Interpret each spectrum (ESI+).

dict(spectrum="F1", selectedIonMz=192.0321, z="1+", data={56.050: (66, "C3H6N+"), 62.982: 22, 86.006: (59, "C3H4NS+"), 88.022: (19, "C3H6NS+"), 88.039: (23, "C3H6NO2+"), 98.060: (50, "C5H8NO+ (CH2O3S lost)"), 104.053: (85, "C4H10NS+ (C2O4 lost)"), 128.017: (77, "C5H6NOS+ (CH2O2 + H2O lost)"), 132.012: (54, "C4H6NO2S+ (C2H4O2 lost)"), 133.032: (30, "C5H9O2S+ (CHNO2 lost)"), 136.062: 97, 144.066: (86, "C6H10NO3+ (OS lost)"), 146.027: (85, "C5H8NO2S+ (CH2O2 lost)"), 150.058: 45, 164.985: 21, 170.065: 29, 174.023: (100, "C6H8NO3S+ (H2O lost)"), 188.925: 70})
Assignment: Ion C6H10NO4S+, likely [M+H]+ of C6H9NO4S; structure open. Retention time: 50 s.
Candidates for C6H9NO4S [M+H]+, with the chance of each: 2-(carboxymethyl)-1,3-thiazolidine-4-carboxylic acid, O=C(O)CC1NC(C(=O)O)CS1, p=15%; other, p=85%

dict(spectrum="F2", selectedIonMz=73.0650, z="1+", data={55.055: (100, "C4H7+ (H2O lost)"), 56.050: 25, 56.058: 6, 57.034: (8, "C3H5O+ (CH4 lost)"), 57.058: 7, 58.042: 3, 59.522: 4, 71.029: 3, 73.065: (34, "C4H9O+ precursor")})
Assignment: Ion C4H9O+, likely [M+H]+ of C4H8O; structure open. Class: Organooxygen compounds. Retention time: 50 s.
Candidates for C4H8O [M+H]+, with the chance of each: 2-methylpropanal, CC(C)C=O, p=39%; Butanone, CCC(C)=O, p=11%; other, p=50%

dict(spectrum="F3", selectedIonMz=192.0693, z="1+", data={56.050: (55, "C3H6N+"), 61.011: (25, "C2H5S+"), 62.982: 20, 86.006: (57, "C3H4NS+"), 98.060: (64, "C5H8NO+ (C2H6O2S lost)"), 104.053: (96, "C4H10NS+ (C3H4O3 lost)"), 128.017: (74, "C5H6NOS+ (C2H8O2 lost)"), 132.011: (41, "C4H6NO2S+ (C3H8O lost)"), 133.032: (34, "C5H9O2S+ from *C(CCSC)C(=O)O"), 135.044: 25, 136.062: 96, 144.066: (94, "C6H10NO3+ (CH4S lost)"), 146.027: (63, "C5H8NO2S+ (C2H6O lost)"), 150.058: (54, "C5H12NO2S+ (C2H2O lost)"), 164.985: 24, 170.065: 23, 174.023: 100, 188.925: 90})
Assignment: [M+H]+ of C7H13NO3S, probably N-acetyl-dl-methionine, CSCCC(NC(C)=O)C(=O)O. Class: Carboxylic acids and derivatives. Retention time: 51 s.
Candidates for C7H13NO3S [M+H]+, with the chance of each: N-acetyl-dl-methionine, CSCCC(NC(C)=O)C(=O)O, p=85%; other, p=15%

dict(spectrum="F4", selectedIonMz=214.0511, z="1+", data={70.065: (44, "C4H8N+"), 72.082: (25, "C4H10N+"), 74.006: (50, "C2H4NS+"), 76.022: (20, "C2H6NS+"), 84.045: (17, "C4H6NO+"), 84.081: (100, "C5H10N+"), 88.077: (20, "C4H10NO+"), 90.055: (32, "C3H8NO2+"), 98.985: 10, 116.071: (50, "C5H10NO2+ (C2H3NaOS lost)"), 120.013: 17, 127.125: 27, 129.140: 29, 130.052: 18, 169.063: 24, 172.955: 18, 179.051: 15, 214.051: (41, "C7H13NNaO3S+ precursor")})
Assignment: [M+Na]+ of C7H13NO3S, probably N-acetyl-dl-methionine, CSCCC(NC(C)=O)C(=O)O. Class: Carboxylic acids and derivatives. Another ion of the same compound would help confirm this. Retention time: 52 s.

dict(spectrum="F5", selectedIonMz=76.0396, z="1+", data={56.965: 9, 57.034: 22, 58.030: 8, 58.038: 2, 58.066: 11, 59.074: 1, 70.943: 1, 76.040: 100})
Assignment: The ion is C2H6NO2+. Retention time: 53 s.

dict(spectrum="F6", selectedIonMz=169.0358, z="1+", data={56.965: 3, 89.071: 2, 98.035: (3, "C3H4N3O+ (C2HNO2 lost)"), 98.984: 2, 120.081: 2, 124.088: 6, 126.030: (16, "C4H4N3O2+ (HNCO lost)"), 136.062: 3, 141.041: (24, "C4H5N4O2+ (CO lost)"), 144.042: 2, 144.998: 2, 146.998: 2, 147.945: 2, 150.979: 4, 151.048: 3, 152.009: 6, 152.032: (5, "C5H4N4O2+•"), 169.036: (100, "C5H5N4O3+ precursor")})
Assignment: [M+H]+ of C5H4N4O3, probably Uric acid, O=c1[nH]c(=O)c2[nH]c(O)nc2[nH]1. Retention time: 53 s.
Candidates for C5H4N4O3 [M+H]+, with the chance of each: Uric acid, O=c1[nH]c(=O)c2[nH]c(O)nc2[nH]1, p=81%; other, p=19%

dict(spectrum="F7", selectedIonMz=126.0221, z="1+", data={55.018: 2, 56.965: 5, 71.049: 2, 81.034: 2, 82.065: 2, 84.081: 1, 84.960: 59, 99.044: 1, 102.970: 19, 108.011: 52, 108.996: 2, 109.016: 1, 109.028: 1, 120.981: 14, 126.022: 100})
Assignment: The ion is C2H8NO3S+. Retention time: 54 s.

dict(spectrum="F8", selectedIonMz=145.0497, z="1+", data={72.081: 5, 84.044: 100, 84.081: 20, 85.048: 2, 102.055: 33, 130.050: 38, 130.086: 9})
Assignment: By mass alone: 84.044 C4H6NO+. Retention time: 54 s.

dict(spectrum="F9", selectedIonMz=227.0788, z="1+", data={69.071: 4, 70.065: (19, "C4H8N+"), 84.081: 2, 86.097: 69, 96.006: (18, "C2H3NNaO2+"), 113.965: 8, 116.071: (100, "C5H10NO2+"), 131.976: 5, 149.014: 4, 172.953: 7, 182.058: (11, "C10H9NNaO+ (CH3NO lost)"), 201.986: 3, 210.053: (11, "C11H9NNaO2+ (NH3 lost)"), 227.079: (45, "C11H12N2NaO2+ precursor")})
Assignment: [M+Na]+ of C11H12N2O2, probably Tryptophan, NC(Cc1c[nH]c2ccccc12)C(=O)O. Class: Indoles and derivatives. Another ion of the same compound would help confirm this. Retention time: 56 s.

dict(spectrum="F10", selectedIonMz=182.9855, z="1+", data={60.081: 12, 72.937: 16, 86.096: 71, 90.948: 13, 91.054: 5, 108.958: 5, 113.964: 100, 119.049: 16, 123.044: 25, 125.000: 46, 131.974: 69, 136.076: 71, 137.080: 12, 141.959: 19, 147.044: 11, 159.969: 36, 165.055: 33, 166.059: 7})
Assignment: Likely iron adduct ion: FeC5H7N2O2+. Retention time: 56 s.

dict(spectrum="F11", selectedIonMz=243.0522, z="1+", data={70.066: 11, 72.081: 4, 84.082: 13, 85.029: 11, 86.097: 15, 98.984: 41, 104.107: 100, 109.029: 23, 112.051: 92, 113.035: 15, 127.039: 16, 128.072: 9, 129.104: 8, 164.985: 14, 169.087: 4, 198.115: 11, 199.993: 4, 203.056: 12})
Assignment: By mass alone: 85.029 C4H5O2+, 84.082 C5H10N+, 70.066 C4H8N+. Retention time: 56 s.

dict(spectrum="F12", selectedIonMz=367.1493, z="1+", data={70.066: (16, "C4H8N+"), 84.081: (12, "C5H10N+"), 85.029: (13, "C4H5O2+"), 130.067: 24, 132.082: 19, 144.081: (28, "C10H10N+"), 146.062: 35, 156.081: (34, "C11H10N+"), 188.071: (100, "C11H10NO2+"), 189.076: 9, 229.097: (90, "C13H13N2O2+"), 230.104: (15, "C10H16NO5+"), 258.117: 24, 276.127: 24, 331.134: 20, 332.118: 34, 349.139: (49, "C17H21N2O6+ (H2O lost)"), 350.148: (15, "C17H22N2O6+•")})
Assignment: Likely 1-beta-D-Glucopyranosyl-L-tryptophan, NC(Cc1cn(C2OC(CO)C(O)C(O)C2O)c2ccccc12)C(=O)O or a close isomer (C17H22N2O7, [M+H]+). Retention time: 58 s.
Candidates for C17H22N2O7 [M+H]+, with the chance of each: Tryptophan 2-C-mannoside, NC(Cc1c(C2OC(CO)C(O)C(O)C2O)[nH]c2ccccc12)C(=O)O, p=30%; 1-beta-D-Glucopyranosyl-L-tryptophan, NC(Cc1cn(C2OC(CO)C(O)C(O)C2O)c2ccccc12)C(=O)O, p=22%; O=C(O)C1Cc2c([nH]c3ccccc23)C(C(O)C(O)C(O)C(O)CO)N1, p=3%; other, p=45%

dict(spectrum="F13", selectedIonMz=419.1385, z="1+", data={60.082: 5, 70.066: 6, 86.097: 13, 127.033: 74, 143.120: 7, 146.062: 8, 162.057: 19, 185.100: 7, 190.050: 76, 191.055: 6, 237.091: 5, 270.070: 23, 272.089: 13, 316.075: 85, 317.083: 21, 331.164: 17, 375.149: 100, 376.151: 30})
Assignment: Tentative formulas, best first: C19H23N4O5S+, score 0.16. Precursor loses CO2 to 375.149. By mass alone: 86.097 C5H12N+, 70.066 C4H8N+, 60.082 C3H10N+. Retention time: 59 s.

dict(spectrum="F14", selectedIonMz=341.0033, z="1+", data={70.066: 10, 81.034: (11, "C5H5O+"), 98.984: (39, "H4O4P+"), 109.029: (71, "C6H5O2+"), 127.039: (100, "C6H7O3+"), 128.044: 8, 132.083: 11, 136.064: 11, 146.062: 4, 188.071: 49, 189.077: 4, 205.101: 11, 207.006: 60, 225.019: 4, 239.963: 24, 304.983: (7, "C6H11O10P2+ (2 H2O lost)"), 314.004: 8, 322.992: (33, "C6H13O11P2+ (H2O lost)")})
Assignment: Ion C6H15O12P2+, likely [M+H]+ of C6H14O12P2; structure open. Class: Organooxygen compounds. Retention time: 61 s.
Candidates for C6H14O12P2 [M+H]+, with the chance of each: 1,6-di-O-phosphono-fructose, O=C(COP(=O)(O)O)C(O)C(O)C(O)COP(=O)(O)O, p=27%; O=C(C(CO)OP(=O)(O)O)C(O)C(O)COP(=O)(O)O, p=14%; Fosfructose, O=P(O)(O)OCC1OC(O)(COP(=O)(O)O)C(O)C1O, p=13%; O=C(CO)C(OP(=O)(O)O)C(O)C(O)COP(=O)(O)O, p=10%; O=CC(O)(COP(=O)(O)O)C(O)C(O)COP(=O)(O)O, p=9%; other, p=27%

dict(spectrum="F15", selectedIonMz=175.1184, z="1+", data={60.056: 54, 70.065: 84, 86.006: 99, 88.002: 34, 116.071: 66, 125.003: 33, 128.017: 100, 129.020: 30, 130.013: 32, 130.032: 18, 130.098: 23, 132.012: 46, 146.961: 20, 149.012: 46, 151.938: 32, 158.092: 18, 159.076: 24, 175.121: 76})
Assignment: Precursor loses NH3 to 158.092, CH3NO to 130.098. By mass alone: 116.071 C5H10NO2+, 70.065 C4H8N+. Retention time: 65 s.

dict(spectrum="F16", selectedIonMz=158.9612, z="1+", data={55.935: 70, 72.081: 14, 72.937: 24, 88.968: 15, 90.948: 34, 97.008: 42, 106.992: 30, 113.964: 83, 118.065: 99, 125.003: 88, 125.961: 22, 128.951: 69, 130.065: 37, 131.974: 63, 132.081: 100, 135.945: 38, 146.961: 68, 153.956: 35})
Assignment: Likely iron adduct ion: FeC3H5NO3+. Retention time: 65 s.

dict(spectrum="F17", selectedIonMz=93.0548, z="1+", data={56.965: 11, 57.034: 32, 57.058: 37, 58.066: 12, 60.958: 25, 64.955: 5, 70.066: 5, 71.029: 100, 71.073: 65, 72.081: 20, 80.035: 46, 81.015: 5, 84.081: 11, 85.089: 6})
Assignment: Precursor loses 2 H2O to 57.034. By mass alone: 58.066 C3H8N+. Retention time: 68 s.

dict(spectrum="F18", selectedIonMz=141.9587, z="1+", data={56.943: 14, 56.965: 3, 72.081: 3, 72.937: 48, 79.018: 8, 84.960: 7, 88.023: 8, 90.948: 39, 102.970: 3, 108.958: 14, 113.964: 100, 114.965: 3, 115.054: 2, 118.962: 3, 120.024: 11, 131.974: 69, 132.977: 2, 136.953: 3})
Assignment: Likely inorganic or metal-containing ion. Retention time: 68 s.

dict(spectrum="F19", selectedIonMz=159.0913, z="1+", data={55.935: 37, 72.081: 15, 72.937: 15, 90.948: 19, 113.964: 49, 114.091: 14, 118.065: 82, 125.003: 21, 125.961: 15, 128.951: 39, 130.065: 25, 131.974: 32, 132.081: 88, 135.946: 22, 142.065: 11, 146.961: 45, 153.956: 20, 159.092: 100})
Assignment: The ion is C10H11N2+. Much of the strong signal is not assigned to this ion. Retention time: 69 s.

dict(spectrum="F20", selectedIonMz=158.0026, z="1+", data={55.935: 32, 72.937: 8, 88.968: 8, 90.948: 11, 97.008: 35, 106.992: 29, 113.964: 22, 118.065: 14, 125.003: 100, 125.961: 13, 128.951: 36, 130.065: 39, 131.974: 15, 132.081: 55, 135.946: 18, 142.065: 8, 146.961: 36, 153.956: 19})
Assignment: Unassigned. Retention time: 70 s.

dict(spectrum="F21", selectedIonMz=166.0862, z="1+", data={56.965: 3, 84.960: 55, 102.970: 18, 103.054: 3, 107.049: 3, 116.966: 3, 120.081: (100, "C8H10N+ phenylalanine immonium"), 120.981: 12, 121.084: 11, 131.049: 3, 139.982: 3, 142.967: 3, 143.997: 4, 166.086: (4, "C9H12NO2+ precursor")})
Assignment: [M+H]+ of C9H11NO2, probably Phenylalanine, NC(Cc1ccccc1)C(=O)O. Retention time: 70 s.
Candidates for C9H11NO2 [M+H]+, with the chance of each: Phenylalanine, NC(Cc1ccccc1)C(=O)O, p=82%; other, p=18%

dict(spectrum="F22", selectedIonMz=221.0922, z="1+", data={56.050: (9, "C3H6N+"), 58.065: (15, "C3H8N+"), 104.053: 29, 119.049: (15, "C8H7O+"), 120.082: 12, 128.071: (25, "C6H10NO2+ (C5H3NO lost)"), 130.065: (21, "C9H8N+ (C2H5NO3 lost)"), 150.060: 10, 158.060: (35, "C10H8NO+ (CH5NO2 lost)"), 163.041: 15, 174.076: 34, 175.087: (100, "C10H11N2O+ (CH2O2 lost)"), 176.076: 15, 176.092: 13, 178.125: 16, 190.019: 10, 197.952: 13, 221.092: (28, "C11H13N2O3+ precursor")})
Assignment: Ion C11H13N2O3+, likely [M+H]+ of C11H12N2O3; structure open. Retention time: 71 s.
Candidates for C11H12N2O3 [M+H]+, with the chance of each: Oxindolylalanine, NC(CC1C(=O)Nc2ccccc21)C(=O)O, p=45%; 5-hydroxy-l-tryptophan, NC(Cc1c[nH]c2ccc(O)cc12)C(=O)O, p=5%; other, p=50%

dict(spectrum="F23", selectedIonMz=174.0220, z="1+", data={56.050: 3, 60.056: 8, 70.065: (10, "C4H8N+"), 75.027: 3, 86.006: (91, "C3H4NS+ (C3H4O3 lost)"), 104.053: 6, 105.001: 3, 116.071: 10, 125.003: 4, 128.017: (100, "C5H6NOS+ (CH2O2 lost)"), 129.020: 7, 130.098: 3, 132.012: (49, "C4H6NO2S+ (C2H2O lost)"), 146.060: 3, 150.015: 4, 151.938: 5, 158.093: 3, 174.022: (55, "C6H8NO3S+ precursor")})
Assignment: The ion is C6H8NO3S+. This scan alone may not settle the call. Retention time: 71 s.

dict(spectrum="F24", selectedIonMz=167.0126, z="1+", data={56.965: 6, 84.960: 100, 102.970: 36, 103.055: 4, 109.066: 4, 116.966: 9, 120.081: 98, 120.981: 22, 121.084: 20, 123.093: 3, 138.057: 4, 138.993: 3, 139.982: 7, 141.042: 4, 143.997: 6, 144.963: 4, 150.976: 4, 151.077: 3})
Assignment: Likely inorganic or metal-containing ion. Retention time: 71 s.

dict(spectrum="F25", selectedIonMz=214.0514, z="1+", data={60.082: (14, "C3H10N+"), 70.066: (20, "C4H8N+"), 72.082: (19, "C4H10N+"), 74.097: (10, "C4H12N+"), 84.081: (100, "C5H10N+"), 84.960: 14, 86.097: (13, "C5H12N+"), 88.077: (19, "C4H10NO+"), 112.113: 7, 127.034: 27, 127.124: 21, 129.140: 17, 141.140: 17, 172.075: 32, 172.954: 16, 186.106: 25, 200.074: 18, 214.055: 42})
Assignment: [M+Na]+ of C7H13NO3S, probably N-acetyl-dl-methionine, CSCCC(NC(C)=O)C(=O)O. Class: Carboxylic acids and derivatives. Another ion of the same compound would help confirm this. Retention time: 75 s.

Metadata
Source: Mus musculus
Instrument: Q-Exactive
Preparation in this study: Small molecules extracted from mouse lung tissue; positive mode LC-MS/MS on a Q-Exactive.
Latitude and longitude as deposited: 32.84 N, 117.26 W
Time: 6 weeks
Method: positive mode LC-MS/MS, Q-Exactive
Genotype: LDLR knockout
Treatment: air control
Material: lung tissue
Setting: On counter
Medium: high-fat diet
Dataset: Mouse Lung Tissue Extract
Tags: Mouse, Lung
Repository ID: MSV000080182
